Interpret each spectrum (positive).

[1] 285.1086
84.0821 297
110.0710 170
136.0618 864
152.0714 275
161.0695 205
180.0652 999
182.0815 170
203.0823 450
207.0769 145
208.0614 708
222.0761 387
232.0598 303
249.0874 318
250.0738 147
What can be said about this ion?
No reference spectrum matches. No confident formula. Mass differences fit 2 H2O to 249.0874. Small ions: 152.0714 C8H10NO2+, 110.0710 C5H8N3+. Commonly read as 110.0710 (histidine immonium), though other structures fit. Retention time: 181 s.

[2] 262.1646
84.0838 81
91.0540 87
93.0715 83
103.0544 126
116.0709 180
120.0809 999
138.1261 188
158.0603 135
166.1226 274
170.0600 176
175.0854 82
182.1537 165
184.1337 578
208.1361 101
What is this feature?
Ion C12H24NO5+, likely [M+H]+ of C12H23NO5; structure open. Retention time: 205 s.
Assigned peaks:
  91.0540 C7H7+
  103.0544 C8H7+
  116.0709 C5H10NO2+
  120.0809 C8H10N+
  166.1226 C10H16NO+
  182.1537 C11H20NO+
  184.1337 C10H18NO2+

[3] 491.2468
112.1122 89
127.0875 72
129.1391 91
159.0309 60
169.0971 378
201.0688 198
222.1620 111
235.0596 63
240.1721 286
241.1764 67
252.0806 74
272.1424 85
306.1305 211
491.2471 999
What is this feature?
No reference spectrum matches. No confident formula. Small ions: 129.1391 C7H17N2+, 127.0875 C6H11N2O+, 112.1122 C7H14N+. Retention time: 50 s.

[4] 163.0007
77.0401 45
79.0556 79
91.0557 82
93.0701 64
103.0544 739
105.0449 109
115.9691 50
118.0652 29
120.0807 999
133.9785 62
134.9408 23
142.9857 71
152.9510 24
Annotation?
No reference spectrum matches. No confident formula. Retention time: 73 s.

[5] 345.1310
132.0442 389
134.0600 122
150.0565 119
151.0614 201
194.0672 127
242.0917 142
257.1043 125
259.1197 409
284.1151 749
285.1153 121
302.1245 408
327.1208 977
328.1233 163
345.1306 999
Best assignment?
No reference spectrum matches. No confident formula. Mass differences fit H2O to 327.1208, HNCO to 302.1245. Retention time: 186 s.

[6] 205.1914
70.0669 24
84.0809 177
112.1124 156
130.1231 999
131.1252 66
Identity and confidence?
[M+H]+ of C10H24N2O2; best candidate, uncertain: 3-[4-(3-hydroxypropylamino)butylamino]propan-1-ol, OCCCNCCCCNCCCO. Likely class: Organonitrogen compounds. Retention time: 16 s.
Assigned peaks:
  84.0809 C5H10N+
  112.1124 C7H14N+
  130.1231 C7H16NO+
Ranked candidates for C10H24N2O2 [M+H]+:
  3-[4-(3-hydroxypropylamino)butylamino]propan-1-ol, OCCCNCCCCNCCCO: 0.68
  something else: 0.32

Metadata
Sample origin: Mus musculus
Mass spectrometer: maXis
Preparation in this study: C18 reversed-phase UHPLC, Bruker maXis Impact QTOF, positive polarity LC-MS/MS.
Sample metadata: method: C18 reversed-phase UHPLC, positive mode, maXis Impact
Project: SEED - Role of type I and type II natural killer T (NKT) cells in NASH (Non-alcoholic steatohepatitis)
Tags: metabolomics, Non-alcoholic steatohepatitis
